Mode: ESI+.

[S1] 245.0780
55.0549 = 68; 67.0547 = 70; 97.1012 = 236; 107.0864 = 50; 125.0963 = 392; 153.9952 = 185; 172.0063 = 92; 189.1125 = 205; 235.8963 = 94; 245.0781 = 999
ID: Best ion formula, uncertain: C12H14NaO4+. This scan alone may not settle the call. Retention time: 5.0 min.

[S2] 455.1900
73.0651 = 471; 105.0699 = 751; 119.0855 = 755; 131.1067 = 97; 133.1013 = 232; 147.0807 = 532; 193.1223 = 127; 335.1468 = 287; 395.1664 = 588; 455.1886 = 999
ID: Main product ions: 395.1664 C18H28NaO8+, 147.0807 C10H11O+, 119.0855 C9H11+, 105.0699 C8H9+. C20H32NaO10+; most likely C20H32O10 as [M+Na]+. No structure assigned. (p = 0.82). Retention time: 5.0 min.

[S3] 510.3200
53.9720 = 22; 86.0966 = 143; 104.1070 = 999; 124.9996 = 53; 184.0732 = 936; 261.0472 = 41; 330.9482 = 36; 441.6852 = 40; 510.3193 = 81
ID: Assigned ions: 184.0732 C5H15NO4P+, 124.9996 C2H6O4P+, 104.1070 C5H14NO+, 86.0966 C5H12N+. A weak lead: LPC 16:1;O, C24H48NO8P, [M+H]+. (p = 0.94). Retention time: 5.0 min.

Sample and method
Organism or sample type: Mus musculus
Instrument: Q Exactive
Preparation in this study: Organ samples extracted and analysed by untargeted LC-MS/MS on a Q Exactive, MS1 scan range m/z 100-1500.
Sample metadata: sex: female; material: trachea
Title: ABX 3D Mouse Plates 22-28
Keywords: 3DMouse
MassIVE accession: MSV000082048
